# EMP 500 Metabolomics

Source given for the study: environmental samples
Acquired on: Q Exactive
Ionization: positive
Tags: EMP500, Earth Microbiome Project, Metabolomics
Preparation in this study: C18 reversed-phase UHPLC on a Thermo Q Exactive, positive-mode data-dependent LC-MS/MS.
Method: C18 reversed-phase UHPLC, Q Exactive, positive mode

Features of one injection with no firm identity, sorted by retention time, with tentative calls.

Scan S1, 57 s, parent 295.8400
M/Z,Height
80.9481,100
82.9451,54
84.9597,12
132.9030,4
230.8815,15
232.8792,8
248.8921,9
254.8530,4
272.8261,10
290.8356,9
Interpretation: Likely inorganic or metal-containing ion. (p = 0.80)

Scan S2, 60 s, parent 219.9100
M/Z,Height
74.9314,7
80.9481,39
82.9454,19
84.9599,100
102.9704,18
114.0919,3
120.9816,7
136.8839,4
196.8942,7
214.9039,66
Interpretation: Likely inorganic or metal-containing ion. (p = 0.80)

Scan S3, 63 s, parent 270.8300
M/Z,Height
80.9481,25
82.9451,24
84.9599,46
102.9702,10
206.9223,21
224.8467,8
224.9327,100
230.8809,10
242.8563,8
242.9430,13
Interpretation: Likely inorganic or metal-containing ion. (p = 0.80)

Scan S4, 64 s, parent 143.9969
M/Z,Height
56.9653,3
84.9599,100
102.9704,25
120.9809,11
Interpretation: Reads as calcium adduct ion (CaC4H5N2Na+). (p = 0.80)

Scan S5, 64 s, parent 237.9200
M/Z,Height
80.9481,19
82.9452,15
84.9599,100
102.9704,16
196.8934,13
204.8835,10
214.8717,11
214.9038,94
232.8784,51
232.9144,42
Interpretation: Likely inorganic or metal-containing ion. (p = 0.80)

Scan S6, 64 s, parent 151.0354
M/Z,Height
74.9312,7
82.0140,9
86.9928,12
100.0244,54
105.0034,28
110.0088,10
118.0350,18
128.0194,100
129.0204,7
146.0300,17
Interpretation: Reads as magnesium adduct ion (MgC5H7N2O2+). (p = 0.79)

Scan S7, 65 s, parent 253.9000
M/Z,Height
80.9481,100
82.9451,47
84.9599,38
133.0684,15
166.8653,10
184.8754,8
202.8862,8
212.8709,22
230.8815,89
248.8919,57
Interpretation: Likely inorganic or metal-containing ion. (p = 0.80)

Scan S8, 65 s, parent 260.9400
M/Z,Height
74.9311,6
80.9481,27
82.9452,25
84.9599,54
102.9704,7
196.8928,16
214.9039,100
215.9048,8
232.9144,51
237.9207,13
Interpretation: Likely inorganic or metal-containing ion. (p = 0.80)

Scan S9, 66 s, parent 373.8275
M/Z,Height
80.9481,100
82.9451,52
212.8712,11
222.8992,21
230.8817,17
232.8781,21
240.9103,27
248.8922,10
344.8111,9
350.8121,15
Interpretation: Likely inorganic or metal-containing ion. (p = 0.80)

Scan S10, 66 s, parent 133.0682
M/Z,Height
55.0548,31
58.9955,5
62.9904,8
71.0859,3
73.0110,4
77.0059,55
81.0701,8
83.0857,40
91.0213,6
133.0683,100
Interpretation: Likely formula C6H12OS ([M+H]+, ion C6H13OS+). (p = 0.87).
Annotated peaks: m/z 133.0683 C6H13OS+ (precursor); m/z 91.0213 C3H7OS+ (C3H6 lost); m/z 83.0857 C6H11+ (H2OS lost); m/z 81.0701 C6H9+ (H4OS lost); m/z 77.0059 C2H5OS+ (C4H8 lost); m/z 73.0110 C3H5S+ (C3H8O lost); m/z 71.0859 C5H11+ (CH2OS lost); m/z 62.9904 CH3OS+ (C5H10 lost); m/z 58.9955 C2H3S+ (C4H10O lost); m/z 55.0548 C4H7+ (C2H6OS lost)
Possible structures for C6H12OS [M+H]+ (probability): 1-sulfinylhexane, CCCCCC=S=O, p=0.37; 3-methyl-1-sulfinylpentane, CCC(C)CC=S=O, p=0.14; something else, p=0.49

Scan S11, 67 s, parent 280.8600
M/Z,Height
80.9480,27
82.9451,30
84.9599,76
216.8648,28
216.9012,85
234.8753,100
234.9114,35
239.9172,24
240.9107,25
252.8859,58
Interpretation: Likely inorganic or metal-containing ion. (p = 0.80)

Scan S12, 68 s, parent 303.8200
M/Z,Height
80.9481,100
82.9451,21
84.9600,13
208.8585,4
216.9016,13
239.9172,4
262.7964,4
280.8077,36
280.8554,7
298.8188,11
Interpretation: Likely inorganic or metal-containing ion. (p = 0.80)

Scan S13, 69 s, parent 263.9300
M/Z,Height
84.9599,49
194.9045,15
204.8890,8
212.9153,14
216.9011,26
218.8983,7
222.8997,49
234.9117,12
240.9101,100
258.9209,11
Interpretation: Likely inorganic or metal-containing ion. (p = 0.80)

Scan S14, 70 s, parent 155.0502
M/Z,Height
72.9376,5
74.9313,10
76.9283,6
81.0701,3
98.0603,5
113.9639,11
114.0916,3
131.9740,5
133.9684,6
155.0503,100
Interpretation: Ion formula C6H12NaOS+; adduct and structure open. This ion alone may not settle the call.

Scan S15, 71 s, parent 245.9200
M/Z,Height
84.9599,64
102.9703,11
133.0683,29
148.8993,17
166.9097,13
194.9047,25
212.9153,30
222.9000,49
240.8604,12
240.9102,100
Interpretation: Likely inorganic or metal-containing ion. (p = 0.80)
